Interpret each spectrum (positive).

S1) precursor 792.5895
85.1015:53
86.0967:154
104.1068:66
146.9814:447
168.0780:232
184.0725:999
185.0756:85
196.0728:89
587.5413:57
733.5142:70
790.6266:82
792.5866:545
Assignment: Probably PC O-38:6, C46H82NO7P, as [M+H]+. Retention 17.7 min.
Peak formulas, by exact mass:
- 85.1015: C6H13+
- 86.0967: C5H12N+
- 104.1068: C5H14NO+
- 168.0780: C5H15NO3P+
- 184.0725: C5H15NO4P+
- 196.0728: C6H15NO4P+
- 733.5142: C43H74O7P+ (C3H9N lost)
- 792.5866: C46H83NO7P+ precursor

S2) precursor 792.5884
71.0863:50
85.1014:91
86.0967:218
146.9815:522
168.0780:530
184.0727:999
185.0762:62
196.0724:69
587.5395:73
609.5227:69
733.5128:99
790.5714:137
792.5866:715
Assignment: Probably PC O-38:6, C46H82NO7P, as [M+H]+. Retention 16.5 min.
Peak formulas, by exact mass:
- 71.0863: C5H11+
- 85.1014: C6H13+
- 86.0967: C5H12N+
- 168.0780: C5H15NO3P+
- 184.0727: C5H15NO4P+
- 196.0724: C6H15NO4P+
- 587.5395: C39H71O3+
- 792.5866: C46H83NO7P+ precursor

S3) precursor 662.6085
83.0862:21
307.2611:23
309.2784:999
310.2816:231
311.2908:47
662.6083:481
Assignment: [M]+ of C42H80NO4; a weak lead is dimethyl-bis[2-[(Z)-octadec-9-enoyl]oxyethyl]azanium, CCCCCCCCC=CCCCCCCCC(=O)OCC[N+](C)(C)CCOC(=O)CCCCCCCC=CCCCCCCCC or something close to it. Retention 17.9 min.
Candidates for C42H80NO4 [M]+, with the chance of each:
- 0.69 dimethyl-bis[2-[(Z)-octadec-9-enoyl]oxyethyl]azanium, CCCCCCCCC=CCCCCCCCC(=O)OCC[N+](C)(C)CCOC(=O)CCCCCCCC=CCCCCCCCC
- 0.31 none of these
Peak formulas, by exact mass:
- 309.2784: C20H37O2+
- 662.6083: C42H80NO4+ precursor

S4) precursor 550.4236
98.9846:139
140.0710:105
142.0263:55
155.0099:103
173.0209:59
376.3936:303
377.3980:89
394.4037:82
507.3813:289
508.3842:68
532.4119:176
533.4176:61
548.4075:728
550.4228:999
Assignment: The ion is C29H61NO6P+. Retention 15.7 min.
Peak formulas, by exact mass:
- 98.9846: H4O4P+
- 140.0710: C7H10NO2+
- 142.0263: C2H9NO4P+
- 155.0099: C3H8O5P+
- 173.0209: C3H10O6P+
- 376.3936: C26H50N+ (C3H11O6P lost)
- 394.4037: C26H52NO+ (C3H9O5P lost)
- 507.3813: C27H56O6P+ (C2H5N lost)
- 532.4119: C29H59NO5P+ (H2O lost)
- 550.4228: C29H61NO6P+ precursor

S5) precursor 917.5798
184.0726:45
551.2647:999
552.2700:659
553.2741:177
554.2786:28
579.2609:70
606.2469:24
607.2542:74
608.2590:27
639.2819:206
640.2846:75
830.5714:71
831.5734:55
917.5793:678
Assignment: Ion formula probably C56H77N4O7+. Retention 17.6 min.
Candidates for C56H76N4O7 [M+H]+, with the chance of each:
- 0.08 C=Cc1c(C)c2cc3nc(c4c5nc(cc6[nH]c(cc1[nH]2)c(C)c6CC)C(C)=C5C(=O)OC4(OC)C(=O)OC)C(CCC(=O)OCC=C(C)CCCC(C)CCCC(C)CCCC(C)C)C3C
- 0.06 C=Cc1c2[nH]c(c1C)C=C1N=C(C(=C(O)C(=O)OC)C3=NC(=CC4=NC(=C2)C(C)=C4CC)C(C)=C3C(=O)OC)C(CCC(=O)OCC=C(C)CCCC(C)CCCC(C)CCCC(C)C)C1C
- 0.86 none of these
Peak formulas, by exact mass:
- 551.2647: C33H35N4O4+
- 552.2700: C30H38N3O7+
- 607.2542: C35H35N4O6+
- 639.2819: C36H39N4O7+
- 830.5714: C55H76NO5+ (CHN3O2 lost)
- 917.5793: C56H77N4O7+ precursor

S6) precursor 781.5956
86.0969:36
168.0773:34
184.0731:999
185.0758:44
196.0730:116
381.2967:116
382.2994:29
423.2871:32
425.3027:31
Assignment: Ion formula probably C45H83NO7P+. Retention 15.7 min.

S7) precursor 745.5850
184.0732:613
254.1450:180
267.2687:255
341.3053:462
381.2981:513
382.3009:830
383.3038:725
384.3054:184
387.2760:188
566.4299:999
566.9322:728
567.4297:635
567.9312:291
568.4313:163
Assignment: No annotation. Retention 15.6 min.

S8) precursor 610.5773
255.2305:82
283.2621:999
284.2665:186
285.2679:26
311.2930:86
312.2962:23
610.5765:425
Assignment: Ion formula probably C38H76NO4+. Retention 17.8 min.
Candidates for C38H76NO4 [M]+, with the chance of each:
- 0.36 bis(2-hexadecanoyloxyethyl)-dimethylazanium, CCCCCCCCCCCCCCCC(=O)OCC[N+](C)(C)CCOC(=O)CCCCCCCCCCCCCCC
- 0.64 none of these
Peak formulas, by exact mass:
- 283.2621: C18H35O2+
- 311.2930: C20H39O2+
- 610.5765: C38H76NO4+ precursor

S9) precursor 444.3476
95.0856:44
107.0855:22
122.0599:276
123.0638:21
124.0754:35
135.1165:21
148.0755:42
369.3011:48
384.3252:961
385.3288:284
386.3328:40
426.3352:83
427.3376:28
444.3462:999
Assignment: Ion formula probably C28H46NO3+. A better scan would help confirm this. Retention 15.1 min.
Peak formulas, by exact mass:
- 95.0856: C7H11+
- 122.0599: C7H8NO+
- 148.0755: C9H10NO+
- 384.3252: C26H42NO+ (C2H4O2 lost)
- 426.3352: C28H44NO2+ (H2O lost)
- 444.3462: C28H46NO3+ precursor

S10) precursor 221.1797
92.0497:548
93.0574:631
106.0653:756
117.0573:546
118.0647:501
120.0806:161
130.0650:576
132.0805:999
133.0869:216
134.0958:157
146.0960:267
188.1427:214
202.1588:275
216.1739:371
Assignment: No confident match or formula. Retention 24.1 min.

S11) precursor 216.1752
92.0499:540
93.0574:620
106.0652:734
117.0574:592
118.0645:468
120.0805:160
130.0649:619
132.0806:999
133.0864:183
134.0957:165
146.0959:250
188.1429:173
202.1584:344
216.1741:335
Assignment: Ion C15H22N+, likely [M+H]+ of C15H21N; structure open. Retention 24.0 min.
Peak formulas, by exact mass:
- 92.0499: C6H6N+ (C9H16 lost)
- 93.0574: C6H7N+•
- 106.0652: C7H8N+ (C8H14 lost)
- 117.0574: C8H7N+•
- 118.0645: C8H8N+ (C7H14 lost)
- 130.0649: C9H8N+ (C6H14 lost)

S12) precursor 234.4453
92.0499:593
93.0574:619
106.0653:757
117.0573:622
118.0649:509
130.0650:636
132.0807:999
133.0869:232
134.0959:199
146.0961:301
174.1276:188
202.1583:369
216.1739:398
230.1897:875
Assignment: No confident match or formula. Retention 24.0 min.

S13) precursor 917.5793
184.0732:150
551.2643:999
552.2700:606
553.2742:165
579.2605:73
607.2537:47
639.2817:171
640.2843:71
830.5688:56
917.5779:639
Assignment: Ion formula probably C56H77N4O7+. Retention 17.0 min.
Candidates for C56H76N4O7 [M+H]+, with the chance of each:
- 0.08 C=Cc1c(C)c2cc3nc(c4c5nc(cc6[nH]c(cc1[nH]2)c(C)c6CC)C(C)=C5C(=O)OC4(OC)C(=O)OC)C(CCC(=O)OCC=C(C)CCCC(C)CCCC(C)CCCC(C)C)C3C
- 0.06 C=Cc1c2[nH]c(c1C)C=C1N=C(C(=C(O)C(=O)OC)C3=NC(=CC4=NC(=C2)C(C)=C4CC)C(C)=C3C(=O)OC)C(CCC(=O)OCC=C(C)CCCC(C)CCCC(C)CCCC(C)C)C1C
- 0.86 none of these
Peak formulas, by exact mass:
- 551.2643: C33H35N4O4+
- 552.2700: C30H38N3O7+
- 579.2605: C34H35N4O5+
- 607.2537: C35H35N4O6+
- 639.2817: C36H39N4O7+
- 917.5779: C56H77N4O7+ precursor

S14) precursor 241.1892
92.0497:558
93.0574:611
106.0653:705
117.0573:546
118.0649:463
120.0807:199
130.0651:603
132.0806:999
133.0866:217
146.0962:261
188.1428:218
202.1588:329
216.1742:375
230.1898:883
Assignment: Not annotated. Retention 24.0 min.

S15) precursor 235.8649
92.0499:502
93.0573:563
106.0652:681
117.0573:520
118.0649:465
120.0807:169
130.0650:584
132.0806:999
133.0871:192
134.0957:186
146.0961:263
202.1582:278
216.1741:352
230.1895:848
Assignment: Not annotated. Retention 24.0 min.

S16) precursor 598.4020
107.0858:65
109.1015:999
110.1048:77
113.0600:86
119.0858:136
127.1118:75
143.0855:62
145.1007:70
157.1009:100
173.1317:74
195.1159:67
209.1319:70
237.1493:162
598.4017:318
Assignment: Low-mass fragments fit 173.1317 C13H17+, 157.1009 C12H13+, 145.1007 C11H13+, 143.0855 C11H11+, 127.1118 C8H15O+, 119.0858 C9H11+, 113.0600 C6H9O2+, 109.1015 C8H13+, 107.0858 C8H11+. Retention 16.1 min.

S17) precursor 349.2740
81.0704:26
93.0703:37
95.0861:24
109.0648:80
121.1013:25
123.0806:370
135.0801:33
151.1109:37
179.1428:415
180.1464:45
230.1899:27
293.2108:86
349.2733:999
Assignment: Ion C22H37O3+, likely [M+H]+ of C22H36O3; structure open. Retention 14.5 min.
Candidates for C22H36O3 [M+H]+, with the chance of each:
- 0.36 12,15-Epoxy-13,14-dimethyleicosa-10,12,14-trienoic acid, CCCCCc1oc(C=CCCCCCCCCC(=O)O)c(C)c1C
- 0.64 none of these
Peak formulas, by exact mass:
- 81.0704: C6H9+
- 93.0703: C7H9+
- 95.0861: C7H11+
- 109.0648: C7H9O+
- 121.1013: C9H13+
- 123.0806: C8H11O+
- 135.0801: C9H11O+
- 151.1109: C10H15O+ (C12H22O2 lost)
- 179.1428: C12H19O+ (C10H18O2 lost)
- 293.2108: C18H29O3+ (C4H8 lost)
- 349.2733: C22H37O3+ precursor

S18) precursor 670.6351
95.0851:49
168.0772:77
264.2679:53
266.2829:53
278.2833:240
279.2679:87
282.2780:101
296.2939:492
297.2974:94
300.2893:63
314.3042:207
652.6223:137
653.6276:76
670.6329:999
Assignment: Probably Cer 41:0;O4, C41H83NO5, as [M+H]+. Retention 17.8 min.
Peak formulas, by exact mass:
- 95.0851: C7H11+
- 168.0772: C9H12O3+•
- 264.2679: C18H34N+
- 278.2833: C19H36N+
- 279.2679: C19H35O+
- 282.2780: C18H36NO+
- 296.2939: C19H38NO+
- 300.2893: C18H38NO2+
- 314.3042: C19H40NO2+
- 652.6223: C41H82NO4+ (H2O lost)
- 670.6329: C41H84NO5+ precursor

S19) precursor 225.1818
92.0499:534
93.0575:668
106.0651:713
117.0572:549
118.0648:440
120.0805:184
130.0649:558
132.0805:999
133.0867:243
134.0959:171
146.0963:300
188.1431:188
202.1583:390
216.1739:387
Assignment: Unassigned. Retention 24.0 min.

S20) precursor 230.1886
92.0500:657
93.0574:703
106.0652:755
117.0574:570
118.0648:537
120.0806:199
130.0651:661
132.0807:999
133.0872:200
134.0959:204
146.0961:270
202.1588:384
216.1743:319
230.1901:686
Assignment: Ion C16H24N+, likely [M+H]+ of C16H23N; structure open. Retention 24.0 min.
Peak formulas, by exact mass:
- 92.0500: C6H6N+ (C10H18 lost)
- 93.0574: C6H7N+•
- 106.0652: C7H8N+ (C9H16 lost)
- 117.0574: C8H7N+•
- 118.0648: C8H8N+ (C8H16 lost)
- 130.0651: C9H8N+ (C7H16 lost)

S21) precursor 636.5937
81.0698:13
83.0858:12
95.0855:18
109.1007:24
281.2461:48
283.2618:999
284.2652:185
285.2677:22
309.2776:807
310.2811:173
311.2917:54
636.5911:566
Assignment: Ion C40H78NO4+, likely [M]+ of C40H78NO4; structure open. Retention 17.9 min.
Candidates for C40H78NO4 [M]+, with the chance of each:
- 0.21 CCCCCCCCC=CCCCCCCCC(=O)OCC[N+](C)(C)CCOC(=O)CCCCCCCCCCCCCCC (in silico)
- 0.79 none of these
Peak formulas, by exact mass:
- 283.2618: C18H35O2+
- 309.2776: C20H37O2+
- 636.5911: C40H78NO4+ precursor

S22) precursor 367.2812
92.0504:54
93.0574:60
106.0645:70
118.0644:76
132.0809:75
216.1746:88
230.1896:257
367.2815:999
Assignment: Low-mass fragments fit 106.0645 C7H8N+. Retention 12.7 min.

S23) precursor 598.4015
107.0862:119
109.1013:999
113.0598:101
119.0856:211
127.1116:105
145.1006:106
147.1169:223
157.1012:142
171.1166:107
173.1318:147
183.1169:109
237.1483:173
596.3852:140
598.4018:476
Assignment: Low-mass fragments fit 173.1318 C13H17+, 171.1166 C13H15+, 157.1012 C12H13+, 147.1169 C11H15+, 145.1006 C11H13+, 127.1116 C8H15O+, 119.0856 C9H11+, 113.0598 C6H9O2+, 109.1013 C8H13+. Ranked ion formulas (unconfirmed): C36H57NO4P+ (92% of fragment height). Retention 16.6 min.

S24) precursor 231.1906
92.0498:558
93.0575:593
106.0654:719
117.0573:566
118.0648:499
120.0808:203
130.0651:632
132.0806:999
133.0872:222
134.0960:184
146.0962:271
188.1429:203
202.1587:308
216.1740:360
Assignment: Unassigned. Retention 24.0 min.

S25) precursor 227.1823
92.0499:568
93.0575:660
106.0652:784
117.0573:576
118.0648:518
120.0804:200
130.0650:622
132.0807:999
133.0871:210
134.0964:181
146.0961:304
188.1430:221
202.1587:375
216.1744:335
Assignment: Not annotated. Retention 24.0 min.

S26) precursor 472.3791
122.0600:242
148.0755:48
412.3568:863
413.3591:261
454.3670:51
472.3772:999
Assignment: Ion formula probably C30H50NO3+. Retention 16.5 min.
Peak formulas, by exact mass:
- 122.0600: C7H8NO+
- 148.0755: C9H10NO+
- 412.3568: C28H46NO+ (C2H4O2 lost)
- 454.3670: C30H48NO2+ (H2O lost)
- 472.3772: C30H50NO3+ precursor

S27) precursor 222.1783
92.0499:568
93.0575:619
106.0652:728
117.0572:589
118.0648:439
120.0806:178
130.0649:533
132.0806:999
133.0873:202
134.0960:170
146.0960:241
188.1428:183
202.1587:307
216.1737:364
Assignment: Unknown. Retention 24.0 min.

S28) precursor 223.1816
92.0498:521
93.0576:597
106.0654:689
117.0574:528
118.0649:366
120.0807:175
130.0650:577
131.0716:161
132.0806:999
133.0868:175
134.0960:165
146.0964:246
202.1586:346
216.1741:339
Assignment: Low-mass fragments fit 106.0654 C7H8N+, 92.0498 C6H6N+. Retention 24.1 min.

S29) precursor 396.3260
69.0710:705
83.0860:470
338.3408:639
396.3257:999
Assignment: Ion formula probably C27H42NO+. A better scan would help confirm this. Retention 17.3 min.

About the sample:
Organism or sample type: Lamellodysidea (sponge)
Extract: dichloromethane-methanol (1:1)
Material: frozen sponge tissue
Setting: Solomon Islands
Method: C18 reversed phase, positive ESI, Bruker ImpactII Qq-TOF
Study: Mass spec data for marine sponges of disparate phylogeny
Tags: Marine sponge, Natural products
